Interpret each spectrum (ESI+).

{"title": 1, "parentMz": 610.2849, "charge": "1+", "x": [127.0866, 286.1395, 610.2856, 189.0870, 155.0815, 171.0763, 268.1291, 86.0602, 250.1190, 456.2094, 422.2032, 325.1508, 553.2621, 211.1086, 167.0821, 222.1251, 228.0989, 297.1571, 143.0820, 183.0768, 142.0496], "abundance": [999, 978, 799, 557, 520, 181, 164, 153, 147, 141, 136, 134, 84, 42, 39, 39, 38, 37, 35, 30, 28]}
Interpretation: [M+H]+ of C26H39N7O10; a weak lead is NCC(=O)N1CCCC1C(=O)N1CC(O)CC1C(=O)NCC(=O)N1CCCC1C(=O)N1CC(O)CC1C(=O)NCC(=O)O or something close to it. RT = 0.5 min.
Structure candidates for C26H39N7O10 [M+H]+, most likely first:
  NCC(=O)N1CCCC1C(=O)N1CC(O)CC1C(=O)NCC(=O)N1CCCC1C(=O)N1CC(O)CC1C(=O)NCC(=O)O (0.62)
  none of these (0.38)

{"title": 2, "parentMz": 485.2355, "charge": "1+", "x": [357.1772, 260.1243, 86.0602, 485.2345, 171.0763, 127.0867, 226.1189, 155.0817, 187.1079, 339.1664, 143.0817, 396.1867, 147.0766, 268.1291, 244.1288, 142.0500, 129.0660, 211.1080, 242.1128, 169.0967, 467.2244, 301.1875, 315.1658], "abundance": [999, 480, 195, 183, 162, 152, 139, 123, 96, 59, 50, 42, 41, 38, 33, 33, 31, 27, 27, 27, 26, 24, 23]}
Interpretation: Peaks explained: 357.1772 C15H25N4O6+, 260.1243 C10H18N3O5+. Likely formula C20H32N6O8 ([M+H]+, ion C20H33N6O8+). RT = 0.6 min

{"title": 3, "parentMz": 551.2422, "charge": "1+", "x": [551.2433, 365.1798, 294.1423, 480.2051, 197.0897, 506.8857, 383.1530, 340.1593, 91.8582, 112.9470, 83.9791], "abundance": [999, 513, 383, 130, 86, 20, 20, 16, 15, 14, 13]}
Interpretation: Fragment formulas: 480.2051 C19H31N5NaO8+, 197.0897 C7H14N2NaO3+. Tentative composition C22H36N6NaO9+. RT = 1.3 min

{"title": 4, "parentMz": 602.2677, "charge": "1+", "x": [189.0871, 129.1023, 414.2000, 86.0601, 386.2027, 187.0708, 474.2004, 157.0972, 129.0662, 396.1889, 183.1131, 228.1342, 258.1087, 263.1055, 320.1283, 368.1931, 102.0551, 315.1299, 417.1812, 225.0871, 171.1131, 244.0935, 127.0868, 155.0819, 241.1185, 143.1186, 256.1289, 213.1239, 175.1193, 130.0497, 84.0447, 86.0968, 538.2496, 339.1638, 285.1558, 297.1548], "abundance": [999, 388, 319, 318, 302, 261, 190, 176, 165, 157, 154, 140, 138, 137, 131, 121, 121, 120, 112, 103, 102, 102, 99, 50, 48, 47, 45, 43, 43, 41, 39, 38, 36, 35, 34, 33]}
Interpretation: Small ions: 102.0551 C4H8NO2+, 86.0601 C4H8NO+. RT = 0.6 min

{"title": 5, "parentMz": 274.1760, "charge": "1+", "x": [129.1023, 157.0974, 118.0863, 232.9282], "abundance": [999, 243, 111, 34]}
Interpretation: Main product ions: 157.0974 C7H13N2O2+, 129.1023 C6H13N2O+, 118.0863 C5H12NO2+. Likely formula C12H23N3O4 ([M+H]+, ion C12H24N3O4+). Likely class: Carboxylic acids and derivatives. RT = 1.1 min.
Structure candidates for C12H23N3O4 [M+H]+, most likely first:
  Gly-Val-Val, CC(C)C(NC(=O)C(NC(=O)CN)C(C)C)C(=O)O (0.40)
  none of these (0.60)

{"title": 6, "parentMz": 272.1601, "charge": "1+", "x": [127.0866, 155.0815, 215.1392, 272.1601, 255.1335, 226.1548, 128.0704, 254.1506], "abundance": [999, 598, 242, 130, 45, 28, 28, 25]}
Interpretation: Fragments: 255.1335 C12H19N2O4+, 215.1392 C10H19N2O3+, 155.0815 C7H11N2O2+, 127.0866 C6H11N2O+. Likely Gly-Pro-Val, CC(C)C(NC(=O)C1CCCN1C(=O)CN)C(=O)O or a close isomer (C12H21N3O4, [M+H]+). Likely class: Polypeptides. RT = 0.5 min.
Structure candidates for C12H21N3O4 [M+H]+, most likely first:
  Gly-Pro-Val, CC(C)C(NC(=O)C1CCCN1C(=O)CN)C(=O)O (0.74)
  none of these (0.26)

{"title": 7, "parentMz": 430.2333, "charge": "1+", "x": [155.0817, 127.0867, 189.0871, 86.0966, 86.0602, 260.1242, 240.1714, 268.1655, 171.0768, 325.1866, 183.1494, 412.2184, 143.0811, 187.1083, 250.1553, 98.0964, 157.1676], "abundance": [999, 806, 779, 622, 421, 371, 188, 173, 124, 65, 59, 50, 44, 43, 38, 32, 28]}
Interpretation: Fragments: 260.1242 C10H18N3O5+, 189.0871 C7H13N2O4+, 155.0817 C7H11N2O2+, 127.0867 C6H11N2O+, 86.0966 C5H12N+, 86.0602 C4H8NO+. Likely formula C18H31N5O7 ([M+H]+, ion C18H32N5O7+). Likely class: Polypeptides. RT = 1.2 min.
Structure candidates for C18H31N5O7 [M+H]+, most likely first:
  CC(C)CC(NC(=O)C1CCCN1C(=O)CN)C(=O)NCC(=O)NC(CO)C(=O)O (0.07)
  CCC(C)C(NC(=O)C1CCCN1C(=O)CN)C(=O)NCC(=O)NC(CO)C(=O)O (0.04)
  none of these (0.89)

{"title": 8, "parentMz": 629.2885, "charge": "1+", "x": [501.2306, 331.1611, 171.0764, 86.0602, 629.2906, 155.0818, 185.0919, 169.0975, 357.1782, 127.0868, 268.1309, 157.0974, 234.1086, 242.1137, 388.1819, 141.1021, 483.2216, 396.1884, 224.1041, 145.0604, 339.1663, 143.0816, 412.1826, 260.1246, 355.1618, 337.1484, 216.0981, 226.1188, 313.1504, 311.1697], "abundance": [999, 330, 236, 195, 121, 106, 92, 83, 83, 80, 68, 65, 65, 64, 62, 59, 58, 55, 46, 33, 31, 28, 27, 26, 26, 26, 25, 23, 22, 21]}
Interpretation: Likely formula C25H40N8O11 ([M+H]+, ion C25H41N8O11+). This scan alone may not settle the call. RT = 0.5 min.
Structure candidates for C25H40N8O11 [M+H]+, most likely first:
  CC(C)C(NC(=O)C1CCCN1C(=O)CNC(=O)C(CCC(N)=O)NC(=O)C(CC(=O)O)NC(=O)CN)C(=O)NCC(=O)O (in silico) (0.12)
  none of these (0.88)

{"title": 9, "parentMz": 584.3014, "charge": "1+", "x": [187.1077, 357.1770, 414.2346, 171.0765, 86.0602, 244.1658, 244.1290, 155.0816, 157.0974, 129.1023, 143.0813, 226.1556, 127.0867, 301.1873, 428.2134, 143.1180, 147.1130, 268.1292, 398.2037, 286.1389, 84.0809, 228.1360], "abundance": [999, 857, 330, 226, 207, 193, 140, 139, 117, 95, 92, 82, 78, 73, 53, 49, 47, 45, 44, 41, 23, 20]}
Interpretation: Small ions: 143.0813 C6H11N2O2+, 86.0602 C4H8NO+. RT = 1.1 min

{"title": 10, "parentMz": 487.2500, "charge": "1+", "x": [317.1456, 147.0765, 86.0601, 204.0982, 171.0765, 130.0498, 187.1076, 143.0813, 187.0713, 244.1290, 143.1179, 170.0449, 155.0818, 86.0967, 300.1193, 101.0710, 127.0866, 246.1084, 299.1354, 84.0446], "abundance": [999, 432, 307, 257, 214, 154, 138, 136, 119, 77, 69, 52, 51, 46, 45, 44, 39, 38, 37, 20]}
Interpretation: Tentative composition C20H35N6O8+. This ion alone may not settle the call. RT = 1.1 min

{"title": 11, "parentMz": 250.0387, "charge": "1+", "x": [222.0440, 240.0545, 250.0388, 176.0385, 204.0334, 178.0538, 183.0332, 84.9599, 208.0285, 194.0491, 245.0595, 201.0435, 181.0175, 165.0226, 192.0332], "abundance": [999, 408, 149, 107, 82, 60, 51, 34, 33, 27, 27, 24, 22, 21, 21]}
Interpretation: Likely calcium adduct ion: CaC10H12NO4+. RT = 0.6 min

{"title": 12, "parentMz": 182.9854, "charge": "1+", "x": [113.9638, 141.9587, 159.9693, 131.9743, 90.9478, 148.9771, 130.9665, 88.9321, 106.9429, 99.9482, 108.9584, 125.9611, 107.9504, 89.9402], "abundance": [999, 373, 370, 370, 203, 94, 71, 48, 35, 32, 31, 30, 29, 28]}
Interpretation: Reads as inorganic or metal-containing ion. RT = 0.9 min

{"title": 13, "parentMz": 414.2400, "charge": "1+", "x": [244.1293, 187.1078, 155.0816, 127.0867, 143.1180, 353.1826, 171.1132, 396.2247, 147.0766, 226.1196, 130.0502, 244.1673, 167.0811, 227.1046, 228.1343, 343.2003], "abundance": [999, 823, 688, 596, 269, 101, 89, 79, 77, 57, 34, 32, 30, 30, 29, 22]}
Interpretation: Tentative formulas, best first: C23H32N3O4+ (score 0.22, explains 90%). RT = 0.7 min

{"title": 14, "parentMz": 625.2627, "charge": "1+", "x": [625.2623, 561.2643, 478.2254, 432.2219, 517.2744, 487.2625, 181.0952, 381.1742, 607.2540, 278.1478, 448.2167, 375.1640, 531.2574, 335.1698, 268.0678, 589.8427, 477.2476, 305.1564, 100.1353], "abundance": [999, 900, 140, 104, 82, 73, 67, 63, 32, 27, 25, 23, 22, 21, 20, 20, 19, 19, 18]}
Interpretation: Tentative composition C25H42N6NaO9S+. This ion alone may not settle the call. RT = 1.4 min

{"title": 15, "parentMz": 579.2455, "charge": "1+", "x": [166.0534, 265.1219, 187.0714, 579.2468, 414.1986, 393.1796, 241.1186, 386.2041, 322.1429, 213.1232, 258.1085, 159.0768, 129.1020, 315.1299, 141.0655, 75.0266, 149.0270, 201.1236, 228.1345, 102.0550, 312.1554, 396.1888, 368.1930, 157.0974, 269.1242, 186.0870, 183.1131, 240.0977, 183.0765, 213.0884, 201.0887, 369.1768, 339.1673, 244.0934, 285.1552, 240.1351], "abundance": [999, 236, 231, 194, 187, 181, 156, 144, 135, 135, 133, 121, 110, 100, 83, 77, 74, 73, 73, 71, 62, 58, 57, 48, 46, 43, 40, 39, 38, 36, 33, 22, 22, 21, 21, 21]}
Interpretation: Main product ions: 258.1085 C10H16N3O5+, 213.1232 C10H17N2O3+, 187.0714 C7H11N2O4+, 166.0534 C5H12NO3S+, 159.0768 C6H11N2O3+, 129.1020 C6H13N2O+. Likely formula C22H38N6O10S ([M+H]+, ion C22H39N6O10S+). RT = 0.5 min

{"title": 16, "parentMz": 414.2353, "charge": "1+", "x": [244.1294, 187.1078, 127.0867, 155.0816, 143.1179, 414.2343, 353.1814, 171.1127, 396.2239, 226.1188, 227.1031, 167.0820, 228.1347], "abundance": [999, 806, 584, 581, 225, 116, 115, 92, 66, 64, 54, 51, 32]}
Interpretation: Main product ions: 244.1294 C10H18N3O4+, 187.1078 C8H15N2O3+. Likely CC(N)C(=O)NC(C(=O)NCC(=O)N1CCCC1C(=O)NC(C)C(=O)O)C(C)C or a close isomer (C18H31N5O6, [M+H]+). Likely class: Polypeptides. RT = 1.0 min.
Structure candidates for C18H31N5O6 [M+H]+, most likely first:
  CC(N)C(=O)NC(C(=O)NCC(=O)N1CCCC1C(=O)NC(C)C(=O)O)C(C)C (0.73)
  none of these (0.27)

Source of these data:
Mass spectrometer: Q Exactive
Run type: medium control
Medium: King's B agar
Dataset: PCL1606-amyloliquefaciens defin
Accession: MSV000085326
